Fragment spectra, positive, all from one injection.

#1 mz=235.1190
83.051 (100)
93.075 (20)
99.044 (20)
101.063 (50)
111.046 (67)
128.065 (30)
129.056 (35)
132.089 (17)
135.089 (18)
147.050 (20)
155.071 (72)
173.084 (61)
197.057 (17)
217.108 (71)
Neutral losses: H2O to 217.108. Candidate ion formulas, none certain: C11H15N4O2+ (71% of fragment height). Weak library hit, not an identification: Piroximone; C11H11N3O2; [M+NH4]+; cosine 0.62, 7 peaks. Eluted at 2.3 min.

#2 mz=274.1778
87.054 (13)
90.057 (100) [C3H8NO2+ (loss of C9H16N2O2)]
91.056 (14) [C7H7+ (loss of C5H17N3O4)]
104.063 (6)
105.073 (9)
114.130 (9) [C7H16N+ (loss of C5H8N2O4)]
123.050 (6)
130.070 (8)
132.078 (98) [C4H10N3O2+ (loss of C8H14O2)]
133.076 (11) [C8H9N2+ (loss of C4H15NO4)]
136.088 (9) [C7H10N3+ (loss of C5H14O4)]
142.126 (17)
238.155 (13) [C12H20N3O2+ (loss of 2 H2O)]
274.178 (26) [precursor]
Best ion formula, uncertain: C12H24N3O4+. Eluted at 2.3 min.

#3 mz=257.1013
85.030 (100) [C4H5O2+ (loss of C6H13NaO4)]
86.008 (19)
95.064 (16)
109.065 (15)
122.082 (35)
125.036 (12)
135.099 (12)
136.057 (13)
136.088 (99)
137.094 (12)
182.098 (31)
193.156 (29)
238.155 (24)
257.103 (32) [precursor]
Best ion formula, uncertain: C10H18NaO6+. Another ion of the same compound would help confirm this. Eluted at 2.3 min.

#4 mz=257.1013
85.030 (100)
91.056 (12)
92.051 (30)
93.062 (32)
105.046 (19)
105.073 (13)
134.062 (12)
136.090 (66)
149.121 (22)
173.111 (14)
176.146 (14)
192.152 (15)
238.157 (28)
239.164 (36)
Best ion formula, uncertain: C10H18NaO6+. Another ion of the same compound would help confirm this. Some main peaks are unassigned, so the spectrum may be mixed. Eluted at 2.3 min.

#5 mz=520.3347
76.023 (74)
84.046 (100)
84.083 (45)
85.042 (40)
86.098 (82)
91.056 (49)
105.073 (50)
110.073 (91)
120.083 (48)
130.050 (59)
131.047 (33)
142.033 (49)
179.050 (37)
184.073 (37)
By mass alone: 86.098 C5H12N+, 85.042 C3H5N2O+, 84.083 C5H10N+, 84.046 C4H6NO+. Formula: undetermined. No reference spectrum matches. Eluted at 2.4 min.

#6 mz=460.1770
76.023 (78) [C2H6NS+]
79.056 (32) [C6H7+]
83.051 (29) [C5H7O+]
84.046 (100) [C4H6NO+]
85.042 (32) [C3H5N2O+]
86.100 (15)
93.072 (37) [C7H9+]
116.018 (21) [C4H6NOS+]
130.051 (27) [C5H8NO3+]
131.048 (16)
139.112 (31) [C9H15O+]
162.023 (17) [C5H8NO3S+]
177.034 (33)
179.050 (26)
Best ion formula, uncertain: C19H30N3O8S+. Eluted at 2.4 min.
Candidates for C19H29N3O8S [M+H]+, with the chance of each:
  CCC=CC=CC(CC(=O)O)SCC(NC(=O)CCC(N)C(=O)O)C(=O)NCC(=O)O (in silico) (10%)
  something else (90%)

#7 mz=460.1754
76.023 (46) [C2H6NS+]
79.057 (21) [C6H7+]
84.046 (100) [C4H6NO+]
85.043 (33)
86.098 (26) [C5H12N+]
91.057 (21)
93.071 (48) [C7H9+]
104.108 (31) [C5H14NO+]
107.087 (34) [C8H11+]
125.000 (21) [C4HN2O3+]
130.051 (25) [C5H8NO3+]
131.048 (21)
177.035 (43)
184.076 (22)
Best ion formula, uncertain: C19H30N3O8S+. Eluted at 2.4 min.
Candidates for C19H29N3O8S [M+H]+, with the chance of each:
  CCC=CC=CC(CC(=O)O)SCC(NC(=O)CCC(N)C(=O)O)C(=O)NCC(=O)O (in silico) (10%)
  something else (90%)

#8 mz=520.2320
76.023 (77) [C2H6NS+]
79.056 (40) [C6H7+]
81.036 (47) [C5H5O+]
84.046 (100) [C4H6NO+]
86.098 (44) [C5H12N+]
112.023 (28) [C5H6NS+]
116.019 (54)
130.053 (64)
142.035 (39)
151.112 (42) [C10H15O+]
162.024 (31) [C5H8NO3S+]
179.049 (62)
233.058 (37) [C11H9N2O4+]
308.091 (47) [C10H18N3O6S+]
Best ion formula, uncertain: C22H38N3O9S+. Another ion of the same compound would help confirm this. Eluted at 2.4 min.

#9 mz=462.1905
76.023 (45) [C2H6NS+]
84.046 (100) [C4H6NO+]
85.042 (50) [C3H5N2O+]
86.096 (24) [C5H12N+]
92.018 (17) [C2H6NOS+]
95.086 (14) [C7H11+]
109.103 (16) [C8H13+]
116.018 (16) [C4H6NOS+]
130.053 (25)
131.047 (18) [C4H7N2O3+]
162.022 (25)
177.034 (35)
184.076 (21)
231.045 (13)
Likely formula C19H31N3O8S ([M+H]+, ion C19H32N3O8S+). Eluted at 2.5 min.

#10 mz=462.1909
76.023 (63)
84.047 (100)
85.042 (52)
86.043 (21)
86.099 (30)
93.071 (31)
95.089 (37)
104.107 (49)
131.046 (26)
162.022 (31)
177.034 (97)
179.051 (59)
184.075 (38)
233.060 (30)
By mass alone: 104.107 C5H14NO+, 84.047 C4H6NO+. Formula: undetermined. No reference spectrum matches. Eluted at 2.5 min.

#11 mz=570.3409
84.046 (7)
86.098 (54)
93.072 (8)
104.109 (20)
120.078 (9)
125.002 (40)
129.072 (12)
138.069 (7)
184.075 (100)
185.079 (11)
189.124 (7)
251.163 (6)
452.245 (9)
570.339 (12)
By mass alone: 104.109 C5H14NO+, 93.072 C7H9+, 86.098 C5H12N+, 84.046 C4H6NO+. Candidate ion formulas, none certain: C31H49NNaO7+ (83% of fragment height). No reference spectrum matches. Eluted at 2.5 min.

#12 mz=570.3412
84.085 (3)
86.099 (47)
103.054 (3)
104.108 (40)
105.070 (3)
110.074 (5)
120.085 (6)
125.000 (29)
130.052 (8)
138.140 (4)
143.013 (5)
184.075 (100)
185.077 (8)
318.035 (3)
By mass alone: 104.108 C5H14NO+, 86.099 C5H12N+. Formula: undetermined. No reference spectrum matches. Eluted at 2.5 min.

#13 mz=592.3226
84.082 (4)
86.098 (37) [C5H12N+]
98.985 (6) [H4O4P+]
104.108 (20) [C5H14NO+]
125.001 (28) [C2H6O4P+]
143.010 (6) [C2H8O5P+]
184.074 (100) [C5H15NO4P+]
185.079 (10)
203.108 (4) [C13H15O2+]
572.307 (6)
574.312 (5) [C28H49NO9P+ (loss of H2O)]
576.328 (7)
590.314 (10)
592.320 (8)
Tentatively 2-(prostaglandin H2)-glycero-3-phosphocholine, CCCCCC(O)C=CC1C2CC(OO2)C1CC=CCCCC(=O)OC(CO)COP(=O)([O-])OCC[N+](C)(C)C or a related isomer (C28H50NO10P, [M+H]+). Class: Fatty Acyls. Eluted at 2.6 min.
Candidates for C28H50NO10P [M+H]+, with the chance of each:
  2-(prostaglandin H2)-glycero-3-phosphocholine, CCCCCC(O)C=CC1C2CC(OO2)C1CC=CCCCC(=O)OC(CO)COP(=O)([O-])OCC[N+](C)(C)C (15%)
  2-(prostaglandin E2)-glycero-3-phosphocholine, CCCCCC(O)C=CC1C(O)CC(=O)C1CC=CCCCC(=O)OC(CO)COP(=O)([O-])OCC[N+](C)(C)C (12%)
  something else (73%)

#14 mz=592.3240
81.071 (6) [C6H9+]
86.061 (4) [C4H8NO+]
86.098 (63) [C5H12N+]
98.986 (4) [H4O4P+]
104.108 (40) [C5H14NO+]
105.111 (8)
125.002 (50) [C2H6O4P+]
129.056 (5) [C6H9O3+]
155.012 (6) [C3H8O5P+]
184.075 (100)
185.078 (14)
574.320 (7) [C28H49NO9P+ (loss of H2O)]
590.306 (9)
592.323 (8) [precursor]
Tentatively 2-(prostaglandin H2)-glycero-3-phosphocholine, CCCCCC(O)C=CC1C2CC(OO2)C1CC=CCCCC(=O)OC(CO)COP(=O)([O-])OCC[N+](C)(C)C or a related isomer (C28H50NO10P, [M+H]+). Class: Fatty Acyls. Eluted at 2.6 min.
Candidates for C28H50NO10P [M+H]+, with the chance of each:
  2-(prostaglandin H2)-glycero-3-phosphocholine, CCCCCC(O)C=CC1C2CC(OO2)C1CC=CCCCC(=O)OC(CO)COP(=O)([O-])OCC[N+](C)(C)C (16%)
  2-(prostaglandin E2)-glycero-3-phosphocholine, CCCCCC(O)C=CC1C(O)CC(=O)C1CC=CCCCC(=O)OC(CO)COP(=O)([O-])OCC[N+](C)(C)C (12%)
  something else (72%)

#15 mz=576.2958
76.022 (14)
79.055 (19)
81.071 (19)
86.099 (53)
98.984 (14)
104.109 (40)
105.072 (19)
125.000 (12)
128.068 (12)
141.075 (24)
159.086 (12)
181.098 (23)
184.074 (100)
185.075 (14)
By mass alone: 104.109 C5H14NO+, 86.099 C5H12N+. Candidate ion formulas, none certain: C26H46N3O9S+ (92% of fragment height). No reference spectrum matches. Eluted at 2.6 min.

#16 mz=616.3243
76.025 (4)
84.047 (4)
86.098 (55) [C5H12N+]
91.057 (5) [C7H7+]
93.071 (5) [C7H9+]
98.986 (8) [H4O4P+]
104.109 (31) [C5H14NO+]
125.000 (32) [C2H6O4P+]
129.103 (4)
155.108 (4) [C9H15O2+]
184.075 (100)
185.080 (7)
211.135 (5) [C12H19O3+]
616.321 (6)
Tentatively the lipid LPC 22:6;O3 (C30H50NO10P, [M+H]+). Eluted at 2.6 min.

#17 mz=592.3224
86.098 (53) [C5H12N+]
95.085 (2)
98.985 (6) [H4O4P+]
104.109 (29) [C5H14NO+]
105.070 (6) [C8H9+]
125.001 (23) [C2H6O4P+]
126.003 (3)
143.010 (4)
184.075 (100) [C5H15NO4P+]
185.079 (7)
258.109 (2)
573.317 (4)
590.310 (7)
592.322 (5) [precursor]
Tentatively 2-(prostaglandin H2)-glycero-3-phosphocholine, CCCCCC(O)C=CC1C2CC(OO2)C1CC=CCCCC(=O)OC(CO)COP(=O)([O-])OCC[N+](C)(C)C or a related isomer (C28H50NO10P, [M+H]+). Eluted at 2.6 min.
Candidates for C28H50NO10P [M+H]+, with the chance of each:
  2-(prostaglandin H2)-glycero-3-phosphocholine, CCCCCC(O)C=CC1C2CC(OO2)C1CC=CCCCC(=O)OC(CO)COP(=O)([O-])OCC[N+](C)(C)C (16%)
  2-(prostaglandin E2)-glycero-3-phosphocholine, CCCCCC(O)C=CC1C(O)CC(=O)C1CC=CCCCC(=O)OC(CO)COP(=O)([O-])OCC[N+](C)(C)C (12%)
  something else (72%)

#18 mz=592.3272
79.056 (3)
84.078 (3)
86.098 (53) [C5H12N+]
98.985 (7) [H4O4P+]
104.110 (32) [C5H14NO+]
117.069 (3)
125.002 (37) [C2H6O4P+]
143.014 (3)
169.068 (3)
184.075 (100)
185.079 (4)
574.314 (4) [C28H49NO9P+ (loss of H2O)]
590.308 (7)
592.323 (8) [precursor]
Tentatively 2-(prostaglandin H2)-glycero-3-phosphocholine, CCCCCC(O)C=CC1C2CC(OO2)C1CC=CCCCC(=O)OC(CO)COP(=O)([O-])OCC[N+](C)(C)C or a related isomer (C28H50NO10P, [M+H]+). Eluted at 2.7 min.
Candidates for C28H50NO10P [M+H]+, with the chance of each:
  2-(prostaglandin H2)-glycero-3-phosphocholine, CCCCCC(O)C=CC1C2CC(OO2)C1CC=CCCCC(=O)OC(CO)COP(=O)([O-])OCC[N+](C)(C)C (16%)
  2-(prostaglandin E2)-glycero-3-phosphocholine, CCCCCC(O)C=CC1C(O)CC(=O)C1CC=CCCCC(=O)OC(CO)COP(=O)([O-])OCC[N+](C)(C)C (12%)
  something else (72%)

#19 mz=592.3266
79.053 (5)
86.098 (42) [C5H12N+]
87.101 (7)
91.056 (3)
95.089 (4)
98.985 (9) [H4O4P+]
104.107 (29) [C5H14NO+]
117.076 (4)
125.002 (42) [C2H6O4P+]
147.079 (4)
184.076 (100)
185.077 (6)
187.078 (3)
590.310 (10)
Tentatively 2-(prostaglandin H2)-glycero-3-phosphocholine, CCCCCC(O)C=CC1C2CC(OO2)C1CC=CCCCC(=O)OC(CO)COP(=O)([O-])OCC[N+](C)(C)C or a related isomer (C28H50NO10P, [M+H]+). Class: Fatty Acyls. Eluted at 2.7 min.
Candidates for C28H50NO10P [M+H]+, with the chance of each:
  2-(prostaglandin H2)-glycero-3-phosphocholine, CCCCCC(O)C=CC1C2CC(OO2)C1CC=CCCCC(=O)OC(CO)COP(=O)([O-])OCC[N+](C)(C)C (16%)
  2-(prostaglandin E2)-glycero-3-phosphocholine, CCCCCC(O)C=CC1C(O)CC(=O)C1CC=CCCCC(=O)OC(CO)COP(=O)([O-])OCC[N+](C)(C)C (12%)
  something else (72%)

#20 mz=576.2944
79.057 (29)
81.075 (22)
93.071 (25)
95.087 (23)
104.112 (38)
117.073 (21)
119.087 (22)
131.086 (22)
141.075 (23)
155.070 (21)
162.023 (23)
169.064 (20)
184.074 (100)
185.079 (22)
By mass alone: 95.087 C7H11+, 93.071 C7H9+. Formula: undetermined. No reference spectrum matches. Eluted at 2.7 min.

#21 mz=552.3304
79.056 (3)
81.072 (3)
86.098 (60) [C5H12N+]
87.101 (3)
98.986 (11) [H4O4P+]
104.108 (31) [C5H14NO+]
125.001 (48) [C2H6O4P+]
143.011 (2)
166.064 (2)
184.075 (100) [C5H15NO4P+]
185.078 (8)
534.313 (3)
552.334 (5) [precursor]
Tentatively the lipid PC 18:1;O (C26H50NO9P, [M+H]+). Eluted at 2.7 min.

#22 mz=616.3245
79.053 (3)
81.072 (5) [C6H9+]
84.082 (3)
86.098 (47) [C5H12N+]
91.056 (4) [C7H7+]
98.987 (4) [H4O4P+]
104.109 (41) [C5H14NO+]
107.086 (3)
125.002 (38) [C2H6O4P+]
184.075 (100)
185.080 (4)
211.130 (3)
614.310 (5)
616.318 (3)
Tentatively the lipid LPC 22:6;O3 (C30H50NO10P, [M+H]+). Eluted at 2.7 min.

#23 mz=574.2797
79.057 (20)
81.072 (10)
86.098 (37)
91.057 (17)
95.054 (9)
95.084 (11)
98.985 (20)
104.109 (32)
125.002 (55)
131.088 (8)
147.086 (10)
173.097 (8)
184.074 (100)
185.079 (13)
By mass alone: 104.109 C5H14NO+, 86.098 C5H12N+, 81.072 C6H9+. Formula: undetermined. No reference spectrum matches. Eluted at 2.7 min.

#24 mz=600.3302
76.023 (5)
79.055 (4) [C6H7+]
86.098 (55) [C5H12N+]
87.101 (7)
95.050 (3)
98.985 (5) [H4O4P+]
104.109 (30) [C5H14NO+]
105.069 (3)
125.001 (45) [C2H6O4P+]
143.013 (4)
184.074 (100) [C5H15NO4P+]
185.080 (5)
598.310 (3)
600.328 (8) [precursor]
Likely formula C30H50NO9P ([M+H]+, ion C30H51NO9P+). Class: Glycerophospholipids. Eluted at 2.8 min.

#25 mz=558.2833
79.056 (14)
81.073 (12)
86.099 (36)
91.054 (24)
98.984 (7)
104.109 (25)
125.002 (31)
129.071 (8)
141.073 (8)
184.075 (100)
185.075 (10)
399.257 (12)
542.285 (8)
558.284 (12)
By mass alone: 104.109 C5H14NO+, 79.056 C6H7+. Formula: undetermined. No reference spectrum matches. Eluted at 2.8 min.

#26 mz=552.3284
79.056 (4) [C6H7+]
81.071 (5) [C6H9+]
86.098 (52) [C5H12N+]
87.101 (3)
95.086 (3)
98.986 (7) [H4O4P+]
104.108 (29) [C5H14NO+]
125.001 (46) [C2H6O4P+]
184.074 (100) [C5H15NO4P+]
185.077 (7)
258.118 (3)
534.313 (3)
550.315 (5)
552.332 (5) [precursor]
Tentatively the lipid PC 18:1;O (C26H50NO9P, [M+H]+). Eluted at 2.8 min.

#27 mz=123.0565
78.036 (7) [C5H4N+ (loss of CH3NO)]
80.051 (62) [C5H6N+ (loss of HNCO)]
81.053 (4)
94.080 (5)
96.047 (17)
100.919 (2)
106.033 (4)
123.056 (100) [precursor]
Likely Nicotinamide, NC(=O)c1cccnc1 (C6H6N2O, [M+H]+). Class: Pyridines and derivatives. This scan alone may not settle the call. Eluted at 2.8 min.
Candidates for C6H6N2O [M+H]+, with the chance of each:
  Nicotinamide, NC(=O)c1cccnc1 (85%)
  something else (15%)

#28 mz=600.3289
76.024 (4)
79.056 (3)
86.098 (49) [C5H12N+]
87.101 (3)
91.056 (2)
93.073 (3)
98.985 (6) [H4O4P+]
104.108 (37) [C5H14NO+]
125.001 (49) [C2H6O4P+]
143.011 (4)
184.075 (100) [C5H15NO4P+]
185.076 (4)
582.320 (2)
Likely formula C30H50NO9P ([M+H]+, ion C30H51NO9P+). Class: Glycerophospholipids. Eluted at 2.8 min.

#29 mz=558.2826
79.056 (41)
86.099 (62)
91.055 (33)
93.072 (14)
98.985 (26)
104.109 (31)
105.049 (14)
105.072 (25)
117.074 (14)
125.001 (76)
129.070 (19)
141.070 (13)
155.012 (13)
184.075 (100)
By mass alone: 104.109 C5H14NO+, 93.072 C7H9+, 86.099 C5H12N+, 79.056 C6H7+. Candidate ion formulas, none certain: C27H45NO9P+ (93% of fragment height). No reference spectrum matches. Eluted at 2.8 min.

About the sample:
Species: Mus musculus
MS platform: maXis
Material: heart tissue
Health: uninfected control
Title: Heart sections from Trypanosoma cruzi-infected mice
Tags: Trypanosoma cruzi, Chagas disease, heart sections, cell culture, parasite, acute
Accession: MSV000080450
